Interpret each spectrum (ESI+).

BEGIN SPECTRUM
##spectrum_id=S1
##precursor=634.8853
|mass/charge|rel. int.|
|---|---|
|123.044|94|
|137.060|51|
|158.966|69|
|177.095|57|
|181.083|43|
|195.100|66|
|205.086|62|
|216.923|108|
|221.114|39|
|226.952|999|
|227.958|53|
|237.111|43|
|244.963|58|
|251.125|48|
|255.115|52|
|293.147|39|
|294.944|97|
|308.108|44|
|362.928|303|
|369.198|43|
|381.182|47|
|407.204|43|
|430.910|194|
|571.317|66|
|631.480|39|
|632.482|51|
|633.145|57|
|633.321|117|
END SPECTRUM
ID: Likely inorganic or metal-containing ion. This scan alone may not settle the call. Retention 772 s.

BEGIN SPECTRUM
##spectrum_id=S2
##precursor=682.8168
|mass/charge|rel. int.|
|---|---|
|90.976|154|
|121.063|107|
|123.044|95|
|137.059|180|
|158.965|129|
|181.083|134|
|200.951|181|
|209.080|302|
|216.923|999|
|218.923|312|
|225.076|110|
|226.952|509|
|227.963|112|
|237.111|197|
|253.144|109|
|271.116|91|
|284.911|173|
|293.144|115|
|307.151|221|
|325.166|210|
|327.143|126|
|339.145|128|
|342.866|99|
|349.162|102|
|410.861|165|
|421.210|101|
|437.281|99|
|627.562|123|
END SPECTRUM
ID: Likely inorganic or metal-containing ion. This scan alone may not settle the call. Retention 773 s.

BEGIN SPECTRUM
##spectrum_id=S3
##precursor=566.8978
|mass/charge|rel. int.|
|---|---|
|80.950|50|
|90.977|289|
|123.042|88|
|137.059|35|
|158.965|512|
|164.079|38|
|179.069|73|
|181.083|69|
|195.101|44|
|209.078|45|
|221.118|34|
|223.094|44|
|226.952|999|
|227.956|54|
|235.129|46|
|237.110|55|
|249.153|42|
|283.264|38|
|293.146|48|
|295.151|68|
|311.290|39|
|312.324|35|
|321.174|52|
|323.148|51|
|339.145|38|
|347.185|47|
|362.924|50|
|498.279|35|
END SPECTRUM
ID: Likely inorganic or metal-containing ion. Retention 775 s.

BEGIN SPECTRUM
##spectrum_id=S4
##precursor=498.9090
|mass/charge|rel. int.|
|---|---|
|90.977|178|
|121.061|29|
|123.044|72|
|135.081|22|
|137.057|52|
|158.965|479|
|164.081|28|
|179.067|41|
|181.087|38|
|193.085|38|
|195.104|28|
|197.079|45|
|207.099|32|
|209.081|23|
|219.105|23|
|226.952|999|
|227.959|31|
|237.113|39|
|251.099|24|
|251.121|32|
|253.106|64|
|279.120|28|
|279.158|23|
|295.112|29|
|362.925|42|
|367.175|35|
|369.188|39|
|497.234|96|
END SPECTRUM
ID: Likely inorganic or metal-containing ion. This scan alone may not settle the call. Retention 776 s.

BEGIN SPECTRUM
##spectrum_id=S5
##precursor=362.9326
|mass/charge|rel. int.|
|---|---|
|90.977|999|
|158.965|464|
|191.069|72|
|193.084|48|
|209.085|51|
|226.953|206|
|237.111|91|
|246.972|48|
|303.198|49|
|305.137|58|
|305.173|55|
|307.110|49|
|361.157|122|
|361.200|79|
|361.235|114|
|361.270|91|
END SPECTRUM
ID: Likely inorganic or metal-containing ion. Retention 777 s.

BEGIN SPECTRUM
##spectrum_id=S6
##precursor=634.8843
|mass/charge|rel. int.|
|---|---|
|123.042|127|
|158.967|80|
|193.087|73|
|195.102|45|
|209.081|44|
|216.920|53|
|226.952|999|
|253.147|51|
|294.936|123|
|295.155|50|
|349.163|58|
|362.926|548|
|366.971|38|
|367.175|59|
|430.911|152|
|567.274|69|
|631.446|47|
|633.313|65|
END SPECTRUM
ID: Likely inorganic or metal-containing ion. Retention 778 s.

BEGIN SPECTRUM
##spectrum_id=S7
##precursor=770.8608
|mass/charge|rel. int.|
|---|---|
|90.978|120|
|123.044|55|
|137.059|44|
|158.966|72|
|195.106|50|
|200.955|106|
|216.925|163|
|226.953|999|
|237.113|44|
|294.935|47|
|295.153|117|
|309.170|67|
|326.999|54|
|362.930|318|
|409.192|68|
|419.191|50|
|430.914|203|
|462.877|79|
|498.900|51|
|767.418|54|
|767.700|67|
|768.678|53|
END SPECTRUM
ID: Probably not a sample metabolite as such: salt cluster ion, C11H7O18F6Na10+. This scan alone may not settle the call. Retention 778 s.

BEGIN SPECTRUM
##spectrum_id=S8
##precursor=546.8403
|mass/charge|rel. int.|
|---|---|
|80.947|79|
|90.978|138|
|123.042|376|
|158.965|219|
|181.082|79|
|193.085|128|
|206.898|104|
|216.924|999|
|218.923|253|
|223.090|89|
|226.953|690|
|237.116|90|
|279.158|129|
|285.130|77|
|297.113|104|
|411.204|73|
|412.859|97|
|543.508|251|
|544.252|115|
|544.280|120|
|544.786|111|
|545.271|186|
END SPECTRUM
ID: Likely inorganic or metal-containing ion. This scan alone may not settle the call. Retention 780 s.

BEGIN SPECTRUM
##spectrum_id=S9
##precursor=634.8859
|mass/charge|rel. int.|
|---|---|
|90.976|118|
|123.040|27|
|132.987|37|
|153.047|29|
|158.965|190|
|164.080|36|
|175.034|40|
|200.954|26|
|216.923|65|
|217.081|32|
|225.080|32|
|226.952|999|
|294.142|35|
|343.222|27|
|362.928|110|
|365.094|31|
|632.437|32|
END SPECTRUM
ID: Likely inorganic or metal-containing ion. Retention 784 s.

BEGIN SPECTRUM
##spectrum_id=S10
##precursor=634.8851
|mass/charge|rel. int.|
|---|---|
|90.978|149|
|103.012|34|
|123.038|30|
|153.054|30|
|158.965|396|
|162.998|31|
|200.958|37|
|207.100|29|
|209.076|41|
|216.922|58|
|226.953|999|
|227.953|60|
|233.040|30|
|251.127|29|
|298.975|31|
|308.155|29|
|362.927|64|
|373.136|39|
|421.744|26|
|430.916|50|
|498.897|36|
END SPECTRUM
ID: Likely inorganic or metal-containing ion. Retention 786 s.

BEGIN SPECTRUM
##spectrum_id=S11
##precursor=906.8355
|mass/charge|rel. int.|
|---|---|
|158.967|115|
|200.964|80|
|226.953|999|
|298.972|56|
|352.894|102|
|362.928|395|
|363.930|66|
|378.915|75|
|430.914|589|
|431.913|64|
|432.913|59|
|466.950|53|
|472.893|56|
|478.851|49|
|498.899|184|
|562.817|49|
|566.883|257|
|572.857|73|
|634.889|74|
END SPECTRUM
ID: Probably not a sample metabolite as such: salt cluster ion, C13H13O26Na14+. Retention 786 s.

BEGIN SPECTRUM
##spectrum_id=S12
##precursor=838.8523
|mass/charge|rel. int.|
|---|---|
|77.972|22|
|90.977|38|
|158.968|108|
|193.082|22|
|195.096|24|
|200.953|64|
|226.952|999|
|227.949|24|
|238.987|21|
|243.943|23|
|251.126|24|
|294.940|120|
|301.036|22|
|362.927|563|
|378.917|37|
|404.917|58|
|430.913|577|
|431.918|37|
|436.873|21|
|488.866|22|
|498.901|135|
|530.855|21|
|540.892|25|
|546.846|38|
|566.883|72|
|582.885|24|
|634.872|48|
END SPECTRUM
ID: Probably not a sample metabolite as such: salt cluster ion, C12H8O20F6Na11+. Retention 787 s.

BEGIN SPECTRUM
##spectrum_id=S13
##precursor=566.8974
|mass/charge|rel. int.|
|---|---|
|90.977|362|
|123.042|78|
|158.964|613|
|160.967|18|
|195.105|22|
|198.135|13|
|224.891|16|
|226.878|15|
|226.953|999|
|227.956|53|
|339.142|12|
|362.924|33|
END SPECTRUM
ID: Likely inorganic or metal-containing ion. Retention 788 s.

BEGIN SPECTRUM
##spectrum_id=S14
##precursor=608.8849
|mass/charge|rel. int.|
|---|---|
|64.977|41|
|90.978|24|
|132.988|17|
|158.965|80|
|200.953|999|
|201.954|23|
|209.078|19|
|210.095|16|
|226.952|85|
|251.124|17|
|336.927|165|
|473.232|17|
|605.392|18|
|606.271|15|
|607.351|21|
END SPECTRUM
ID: Likely inorganic or metal-containing ion. Retention 789 s.

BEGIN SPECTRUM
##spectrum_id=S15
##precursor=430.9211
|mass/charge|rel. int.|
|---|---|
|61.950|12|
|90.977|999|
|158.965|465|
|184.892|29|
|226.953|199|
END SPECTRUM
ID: Likely inorganic or metal-containing ion. Retention 790 s.

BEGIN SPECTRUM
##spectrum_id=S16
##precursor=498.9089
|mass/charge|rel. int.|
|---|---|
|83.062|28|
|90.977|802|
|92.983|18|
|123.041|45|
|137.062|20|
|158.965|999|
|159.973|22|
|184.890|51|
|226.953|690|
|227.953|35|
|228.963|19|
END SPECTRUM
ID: Probably not a sample metabolite as such: salt cluster ion, C7H3O10F6Na6+. Retention 790 s.

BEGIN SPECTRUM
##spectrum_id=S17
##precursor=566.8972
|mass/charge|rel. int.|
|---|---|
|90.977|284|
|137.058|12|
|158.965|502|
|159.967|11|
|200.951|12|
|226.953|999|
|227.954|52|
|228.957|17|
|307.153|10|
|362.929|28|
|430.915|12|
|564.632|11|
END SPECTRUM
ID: Likely inorganic or metal-containing ion. Retention 790 s.

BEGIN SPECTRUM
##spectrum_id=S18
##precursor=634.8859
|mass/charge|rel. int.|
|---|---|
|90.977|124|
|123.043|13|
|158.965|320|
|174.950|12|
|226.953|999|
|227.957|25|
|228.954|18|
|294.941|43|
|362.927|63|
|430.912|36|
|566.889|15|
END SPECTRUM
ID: Likely inorganic or metal-containing ion. Retention 790 s.

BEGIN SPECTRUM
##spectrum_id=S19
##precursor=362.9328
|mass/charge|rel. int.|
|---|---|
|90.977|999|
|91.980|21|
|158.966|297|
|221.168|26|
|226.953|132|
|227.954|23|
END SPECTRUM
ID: Probably not a sample metabolite as such: salt cluster ion, C2H9O10SNa6+. Retention 791 s.

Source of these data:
Organism or sample type: Homo sapiens
Mass spectrometer: maXis
Sample: clinical group: Crohn's disease; material: feces
Project: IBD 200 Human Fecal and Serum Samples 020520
